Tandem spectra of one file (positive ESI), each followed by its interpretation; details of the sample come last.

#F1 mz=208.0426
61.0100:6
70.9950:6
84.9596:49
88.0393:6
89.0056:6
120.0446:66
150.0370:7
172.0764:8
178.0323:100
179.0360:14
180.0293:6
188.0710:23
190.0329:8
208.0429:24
Likely formula C10H9NO2S ([M+H]+, ion C10H10NO2S+). (p = 0.82). RT 11.6 min.
Peaks: m/z 61.0100 C2H5S+; m/z 70.9950 C3H3S+; m/z 88.0393 C3H6NO2+; m/z 89.0056 C3H5OS+; m/z 120.0446 C7H6NO+; m/z 150.0370 C8H8NS+; m/z 178.0323 C9H8NOS+; m/z 208.0429 C10H10NO2S+ precursor
Chance of each structure for C10H9NO2S [M+H]+: 2-(2-hydroxyphenyl)-4,5-dihydro-1,3-thiazole-4-carbaldehyde, O=CC1CSC(c2ccccc2O)=N1, p=0.14; 2-[5-(hydroxymethyl)-1,3-thiazol-2-yl]phenol, OCc1cnc(-c2ccccc2O)s1, p=0.07; not listed, p=0.79

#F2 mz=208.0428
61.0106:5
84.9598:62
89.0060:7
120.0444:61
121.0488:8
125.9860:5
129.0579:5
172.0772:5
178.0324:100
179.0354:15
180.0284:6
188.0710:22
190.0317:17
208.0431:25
Likely formula C10H9NO2S ([M+H]+, ion C10H10NO2S+). (p = 0.82). RT 11.6 min.
Peaks: m/z 61.0106 C2H5S+; m/z 89.0060 C3H5OS+; m/z 120.0444 C7H6NO+; m/z 178.0324 C9H8NOS+; m/z 208.0431 C10H10NO2S+ precursor
Chance of each structure for C10H9NO2S [M+H]+: 2-(2-hydroxyphenyl)-4,5-dihydro-1,3-thiazole-4-carbaldehyde, O=CC1CSC(c2ccccc2O)=N1, p=0.14; 2-[5-(hydroxymethyl)-1,3-thiazol-2-yl]phenol, OCc1cnc(-c2ccccc2O)s1, p=0.07; not listed, p=0.79

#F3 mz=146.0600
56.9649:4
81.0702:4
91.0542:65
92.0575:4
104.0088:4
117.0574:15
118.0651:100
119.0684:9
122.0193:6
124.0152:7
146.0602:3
The ion is C9H8NO+. A better scan would help confirm this. (p = 0.98). RT 11.6 min.
Peaks: m/z 91.0542 C7H7+; m/z 117.0574 C8H7N+•; m/z 118.0651 C8H8N+; m/z 146.0602 C9H8NO+ precursor

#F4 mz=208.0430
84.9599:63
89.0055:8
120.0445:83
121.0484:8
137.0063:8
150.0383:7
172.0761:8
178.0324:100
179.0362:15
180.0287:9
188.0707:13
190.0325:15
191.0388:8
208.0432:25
Likely formula C10H9NO2S ([M+H]+, ion C10H10NO2S+). (p = 0.82). RT 11.6 min.
Peaks: m/z 89.0055 C3H5OS+; m/z 120.0445 C7H6NO+; m/z 137.0063 C7H5OS+; m/z 150.0383 C8H8NS+; m/z 178.0324 C9H8NOS+; m/z 208.0432 C10H10NO2S+ precursor
Chance of each structure for C10H9NO2S [M+H]+: 2-(2-hydroxyphenyl)-4,5-dihydro-1,3-thiazole-4-carbaldehyde, O=CC1CSC(c2ccccc2O)=N1, p=0.14; 2-[5-(hydroxymethyl)-1,3-thiazol-2-yl]phenol, OCc1cnc(-c2ccccc2O)s1, p=0.07; not listed, p=0.79

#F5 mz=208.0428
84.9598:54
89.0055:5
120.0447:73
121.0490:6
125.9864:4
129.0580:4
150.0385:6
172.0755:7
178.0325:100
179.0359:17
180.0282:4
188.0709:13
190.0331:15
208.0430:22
Likely formula C10H9NO2S ([M+H]+, ion C10H10NO2S+). (p = 0.83). RT 11.6 min.
Peaks: m/z 89.0055 C3H5OS+; m/z 120.0447 C7H6NO+; m/z 178.0325 C9H8NOS+; m/z 208.0430 C10H10NO2S+ precursor
Chance of each structure for C10H9NO2S [M+H]+: 2-(2-hydroxyphenyl)-4,5-dihydro-1,3-thiazole-4-carbaldehyde, O=CC1CSC(c2ccccc2O)=N1, p=0.14; 2-[5-(hydroxymethyl)-1,3-thiazol-2-yl]phenol, OCc1cnc(-c2ccccc2O)s1, p=0.07; not listed, p=0.79

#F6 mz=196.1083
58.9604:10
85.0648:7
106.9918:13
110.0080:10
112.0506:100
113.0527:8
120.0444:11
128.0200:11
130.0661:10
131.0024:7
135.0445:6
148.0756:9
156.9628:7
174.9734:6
Likely formula C9H13N3O2 ([M+H]+, ion C9H14N3O2+). A better scan would help confirm this. (p = 0.87). RT 11.7 min.
Peaks: m/z 85.0648 C5H9O+; m/z 112.0506 C4H6N3O+; m/z 120.0444 C7H6NO+; m/z 135.0445 C8H7O2+
Chance of each structure for C9H13N3O2 [M+H]+: 4-amino-1-(5-methyloxolan-2-yl)pyrimidin-2-one, CC1CCC(n2ccc(N)nc2=O)O1, p=0.31; 4-amino-1-(oxan-2-yl)pyrimidin-2-one, Nc1ccn(C2CCCCO2)c(=O)n1, p=0.15; not listed, p=0.54

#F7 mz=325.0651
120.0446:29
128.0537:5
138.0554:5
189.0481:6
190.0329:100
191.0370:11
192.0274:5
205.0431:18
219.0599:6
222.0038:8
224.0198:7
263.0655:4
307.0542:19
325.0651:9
Precursor loses H2O to 307.0542. Fragments with one fitting formula: 138.0554 C7H8NO2+. Formula: undetermined. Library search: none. RT 11.7 min.

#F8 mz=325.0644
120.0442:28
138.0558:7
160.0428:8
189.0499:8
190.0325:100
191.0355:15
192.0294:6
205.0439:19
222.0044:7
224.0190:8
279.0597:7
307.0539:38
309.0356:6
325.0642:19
Best ion formula, uncertain: C17H13N2O3S+. The call may need more than this one scan. (p = 0.61). RT 11.7 min.
Peaks: m/z 120.0442 C7H6NO+; m/z 138.0558 C7H8NO2+; m/z 205.0439 C10H9N2OS+; m/z 279.0597 C16H11N2OS+; m/z 307.0539 C17H11N2O2S+; m/z 325.0642 C17H13N2O3S+ precursor

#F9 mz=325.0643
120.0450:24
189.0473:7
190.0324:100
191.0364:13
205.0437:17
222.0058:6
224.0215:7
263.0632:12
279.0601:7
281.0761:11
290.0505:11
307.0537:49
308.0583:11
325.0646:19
Precursor loses H2O to 307.0537, CO2 to 281.0761. Formula candidates: C11H14N2NaO8+, score 0.53; C17H13N2O3S+, score 0.37. Top candidate: [M+Na]+ of C11H14N2O8. Under C11H14N2NaO8+: main product ions: 307.0537 C11H12N2NaO7+, 279.0601 C10H12N2NaO6+, 263.0632 C10H12N2NaO5+, 205.0437 C4H10N2NaO6+, 120.0450 C7H6NO+. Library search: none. RT 11.7 min.

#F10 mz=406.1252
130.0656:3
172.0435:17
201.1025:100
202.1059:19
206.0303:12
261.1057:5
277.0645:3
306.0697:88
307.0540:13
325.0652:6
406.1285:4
Best ion formula, uncertain: C19H24N3O3S2+. (p = 0.63). RT 11.8 min.
Peaks: m/z 172.0435 C7H10NO2S+; m/z 201.1025 C12H13N2O+; m/z 206.0303 C7H12NO2S2+; m/z 261.1057 C14H17N2OS+; m/z 306.0697 C17H12N3OS+; m/z 406.1285 C19H24N3O3S2+ precursor

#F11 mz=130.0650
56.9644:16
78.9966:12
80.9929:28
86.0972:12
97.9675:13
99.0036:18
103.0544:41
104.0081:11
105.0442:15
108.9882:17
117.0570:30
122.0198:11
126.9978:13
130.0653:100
Likely formula C9H7N ([M+H]+, ion C9H8N+). Much of the strong signal is not assigned to this ion. RT 11.8 min.

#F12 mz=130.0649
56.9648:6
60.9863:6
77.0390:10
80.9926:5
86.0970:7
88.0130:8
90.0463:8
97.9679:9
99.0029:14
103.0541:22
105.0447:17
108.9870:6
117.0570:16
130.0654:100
Likely formula C9H7N ([M+H]+, ion C9H8N+). RT 11.9 min.

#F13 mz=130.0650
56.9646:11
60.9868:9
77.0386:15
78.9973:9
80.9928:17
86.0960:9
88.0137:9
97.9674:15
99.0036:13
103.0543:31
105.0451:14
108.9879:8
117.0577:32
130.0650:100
Likely formula C9H7N ([M+H]+, ion C9H8N+). RT 11.9 min.

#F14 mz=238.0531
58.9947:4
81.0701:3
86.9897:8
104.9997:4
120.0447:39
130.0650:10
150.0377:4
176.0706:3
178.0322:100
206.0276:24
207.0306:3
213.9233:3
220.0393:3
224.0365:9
[M+H]+ of C11H11NO3S; best candidate, uncertain: COC(=O)C1CSC(c2ccccc2O)=N1. Class: Carboxylic acids and derivatives. (p = 0.55). RT 11.9 min.
Peaks: m/z 86.9897 C3H3OS+; m/z 104.9997 C3H5O2S+; m/z 120.0447 C7H6NO+; m/z 130.0650 C9H8N+; m/z 150.0377 C8H8NS+; m/z 178.0322 C9H8NOS+; m/z 206.0276 C10H8NO2S+
Chance of each structure for C11H11NO3S [M+H]+: COC(=O)C1CSC(c2ccccc2O)=N1, p=0.55; not listed, p=0.45

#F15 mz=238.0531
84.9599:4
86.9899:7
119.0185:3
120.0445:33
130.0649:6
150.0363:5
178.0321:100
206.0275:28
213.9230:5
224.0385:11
[M+H]+ of C11H11NO3S; best candidate, uncertain: COC(=O)C1CSC(c2ccccc2O)=N1. Class: Carboxylic acids and derivatives. (p = 0.56). RT 12.0 min.
Peaks: m/z 86.9899 C3H3OS+; m/z 120.0445 C7H6NO+; m/z 130.0649 C9H8N+; m/z 178.0321 C9H8NOS+; m/z 206.0275 C10H8NO2S+; m/z 224.0385 C10H10NO3S+
Chance of each structure for C11H11NO3S [M+H]+: COC(=O)C1CSC(c2ccccc2O)=N1, p=0.56; not listed, p=0.44

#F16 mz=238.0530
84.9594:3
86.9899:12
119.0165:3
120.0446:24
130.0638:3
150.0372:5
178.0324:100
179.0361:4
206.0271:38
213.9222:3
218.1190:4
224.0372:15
[M+H]+ of C11H11NO3S; best candidate, uncertain: COC(=O)C1CSC(c2ccccc2O)=N1. Class: Carboxylic acids and derivatives. (p = 0.56). RT 12.0 min.
Peaks: m/z 86.9899 C3H3OS+; m/z 120.0446 C7H6NO+; m/z 150.0372 C8H8NS+; m/z 178.0324 C9H8NOS+; m/z 206.0271 C10H8NO2S+; m/z 224.0372 C10H10NO3S+
Chance of each structure for C11H11NO3S [M+H]+: COC(=O)C1CSC(c2ccccc2O)=N1, p=0.56; not listed, p=0.44

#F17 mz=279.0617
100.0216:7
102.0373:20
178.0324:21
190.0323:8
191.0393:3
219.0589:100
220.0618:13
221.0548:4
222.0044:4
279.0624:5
Likely formula C13H14N2OS2 ([M+H]+, ion C13H15N2OS2+). (p = 0.90). RT 12.0 min.
Peaks: m/z 100.0216 C4H6NS+; m/z 102.0373 C4H8NS+; m/z 178.0324 C9H8NOS+; m/z 219.0589 C11H11N2OS+; m/z 279.0624 C13H15N2OS2+ precursor

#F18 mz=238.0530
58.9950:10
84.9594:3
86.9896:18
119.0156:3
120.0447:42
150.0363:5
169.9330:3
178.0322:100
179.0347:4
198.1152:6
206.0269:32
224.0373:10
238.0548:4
[M+H]+ of C11H11NO3S; best candidate, uncertain: COC(=O)C1CSC(c2ccccc2O)=N1. Class: Carboxylic acids and derivatives. (p = 0.57). RT 12.0 min.
Peaks: m/z 58.9950 C2H3S+; m/z 86.9896 C3H3OS+; m/z 120.0447 C7H6NO+; m/z 178.0322 C9H8NOS+; m/z 206.0269 C10H8NO2S+; m/z 224.0373 C10H10NO3S+; m/z 238.0548 C11H12NO3S+ precursor
Chance of each structure for C11H11NO3S [M+H]+: COC(=O)C1CSC(c2ccccc2O)=N1, p=0.57; not listed, p=0.43

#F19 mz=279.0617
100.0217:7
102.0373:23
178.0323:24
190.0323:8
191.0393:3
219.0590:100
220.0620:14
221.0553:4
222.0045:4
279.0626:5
Likely formula C13H14N2OS2 ([M+H]+, ion C13H15N2OS2+). (p = 0.90). RT 12.0 min.
Peaks: m/z 100.0217 C4H6NS+; m/z 102.0373 C4H8NS+; m/z 178.0323 C9H8NOS+; m/z 219.0590 C11H11N2OS+; m/z 279.0626 C13H15N2OS2+ precursor

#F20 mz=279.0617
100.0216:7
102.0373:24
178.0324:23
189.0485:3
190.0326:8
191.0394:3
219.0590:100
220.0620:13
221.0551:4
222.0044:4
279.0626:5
Likely formula C13H14N2OS2 ([M+H]+, ion C13H15N2OS2+). (p = 0.90). RT 12.1 min.
Peaks: m/z 100.0216 C4H6NS+; m/z 102.0373 C4H8NS+; m/z 178.0324 C9H8NOS+; m/z 219.0590 C11H11N2OS+; m/z 279.0626 C13H15N2OS2+ precursor

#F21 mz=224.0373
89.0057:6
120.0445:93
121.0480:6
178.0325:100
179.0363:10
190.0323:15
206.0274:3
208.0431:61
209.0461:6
Tentatively Dihydroaeruginoic acid, O=C(O)C1CSC(c2ccccc2O)=N1 or a related isomer (C10H9NO3S, [M+H]+). Class: Carboxylic acids and derivatives. (p = 0.54). RT 12.1 min.
Peaks: m/z 89.0057 C3H5OS+; m/z 120.0445 C7H6NO+; m/z 178.0325 C9H8NOS+
Chance of each structure for C10H9NO3S [M+H]+: Dihydroaeruginoic acid, O=C(O)C1CSC(c2ccccc2O)=N1, p=0.31; O=C(O)C1CSC(c2ccc(O)cc2)=N1, p=0.04; not listed, p=0.65

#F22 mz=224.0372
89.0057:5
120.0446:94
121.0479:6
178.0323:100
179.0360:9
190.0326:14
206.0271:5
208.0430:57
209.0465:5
Tentatively Dihydroaeruginoic acid, O=C(O)C1CSC(c2ccccc2O)=N1 or a related isomer (C10H9NO3S, [M+H]+). Class: Carboxylic acids and derivatives. (p = 0.54). RT 12.1 min.
Peaks: m/z 89.0057 C3H5OS+; m/z 120.0446 C7H6NO+; m/z 178.0323 C9H8NOS+; m/z 206.0271 C10H8NO2S+
Chance of each structure for C10H9NO3S [M+H]+: Dihydroaeruginoic acid, O=C(O)C1CSC(c2ccccc2O)=N1, p=0.31; O=C(O)C1CSC(c2ccc(O)cc2)=N1, p=0.04; not listed, p=0.65

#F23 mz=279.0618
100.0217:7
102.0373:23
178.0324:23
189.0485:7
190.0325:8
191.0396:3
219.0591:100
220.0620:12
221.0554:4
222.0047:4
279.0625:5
Likely formula C13H14N2OS2 ([M+H]+, ion C13H15N2OS2+). (p = 0.90). RT 12.1 min.
Peaks: m/z 100.0217 C4H6NS+; m/z 102.0373 C4H8NS+; m/z 178.0324 C9H8NOS+; m/z 189.0485 C10H9N2S+; m/z 219.0591 C11H11N2OS+; m/z 279.0625 C13H15N2OS2+ precursor

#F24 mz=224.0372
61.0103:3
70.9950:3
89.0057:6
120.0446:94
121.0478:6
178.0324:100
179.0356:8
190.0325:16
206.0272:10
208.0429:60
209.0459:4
Tentatively Dihydroaeruginoic acid, O=C(O)C1CSC(c2ccccc2O)=N1 or a related isomer (C10H9NO3S, [M+H]+). Class: Carboxylic acids and derivatives. (p = 0.54). RT 12.1 min.
Peaks: m/z 89.0057 C3H5OS+; m/z 120.0446 C7H6NO+; m/z 178.0324 C9H8NOS+; m/z 206.0272 C10H8NO2S+
Chance of each structure for C10H9NO3S [M+H]+: Dihydroaeruginoic acid, O=C(O)C1CSC(c2ccccc2O)=N1, p=0.30; O=C(O)C1CSC(c2ccc(O)cc2)=N1, p=0.04; not listed, p=0.66

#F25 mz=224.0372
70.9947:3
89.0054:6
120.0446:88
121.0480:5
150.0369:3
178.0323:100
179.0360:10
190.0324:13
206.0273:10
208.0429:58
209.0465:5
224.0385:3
Tentatively Dihydroaeruginoic acid, O=C(O)C1CSC(c2ccccc2O)=N1 or a related isomer (C10H9NO3S, [M+H]+). Class: Carboxylic acids and derivatives. (p = 0.54). RT 12.1 min.
Peaks: m/z 89.0054 C3H5OS+; m/z 120.0446 C7H6NO+; m/z 178.0323 C9H8NOS+; m/z 206.0273 C10H8NO2S+; m/z 224.0385 C10H10NO3S+ precursor
Chance of each structure for C10H9NO3S [M+H]+: Dihydroaeruginoic acid, O=C(O)C1CSC(c2ccccc2O)=N1, p=0.30; O=C(O)C1CSC(c2ccc(O)cc2)=N1, p=0.04; not listed, p=0.66

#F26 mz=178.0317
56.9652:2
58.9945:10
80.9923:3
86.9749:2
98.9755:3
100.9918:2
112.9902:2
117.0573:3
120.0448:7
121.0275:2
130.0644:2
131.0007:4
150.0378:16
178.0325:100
Likely formula C9H7NOS ([M+H]+, ion C9H8NOS+). (p = 0.86). RT 12.1 min.
Peaks: m/z 58.9945 C2H3S+; m/z 117.0573 C8H7N+•; m/z 120.0448 C7H6NO+; m/z 130.0644 C9H8N+; m/z 150.0378 C8H8NS+; m/z 178.0325 C9H8NOS+ precursor
Chance of each structure for C9H7NOS [M+H]+: 4-(1,3-thiazol-2-yl)phenol, Oc1ccc(-c2nccs2)cc1, p=0.10; 2-(1,3-thiazol-2-yl)phenol, Oc1ccccc1-c1nccs1, p=0.10; not listed, p=0.80

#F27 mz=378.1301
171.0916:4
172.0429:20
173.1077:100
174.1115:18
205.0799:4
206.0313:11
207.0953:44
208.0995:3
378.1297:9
Best ion formula, uncertain: C18H24N3O2S2+. (p = 0.51). RT 12.2 min.
Peaks: m/z 171.0916 C11H11N2+; m/z 172.0429 C7H10NO2S+; m/z 173.1077 C11H13N2+; m/z 206.0313 C7H12NO2S2+; m/z 207.0953 C11H15N2S+; m/z 378.1297 C18H24N3O2S2+ precursor

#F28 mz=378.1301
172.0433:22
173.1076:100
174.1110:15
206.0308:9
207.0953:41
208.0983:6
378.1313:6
Best ion formula, uncertain: C18H24N3O2S2+. (p = 0.51). RT 12.3 min.
Peaks: m/z 172.0433 C7H10NO2S+; m/z 173.1076 C11H13N2+; m/z 206.0308 C7H12NO2S2+; m/z 207.0953 C11H15N2S+; m/z 378.1313 C18H24N3O2S2+ precursor

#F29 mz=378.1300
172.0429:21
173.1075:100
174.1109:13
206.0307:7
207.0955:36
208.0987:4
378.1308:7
Best ion formula, uncertain: C18H24N3O2S2+. (p = 0.51). RT 12.3 min.
Peaks: m/z 172.0429 C7H10NO2S+; m/z 173.1075 C11H13N2+; m/z 206.0307 C7H12NO2S2+; m/z 207.0955 C11H15N2S+; m/z 378.1308 C18H24N3O2S2+ precursor

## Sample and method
Organism or sample type: Pseudomonas aeruginosa
Instrument: maXis
Preparation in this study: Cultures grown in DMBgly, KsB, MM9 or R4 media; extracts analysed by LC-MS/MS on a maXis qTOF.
Sample metadata: medium: DMBgly; strain: TUEPA
Data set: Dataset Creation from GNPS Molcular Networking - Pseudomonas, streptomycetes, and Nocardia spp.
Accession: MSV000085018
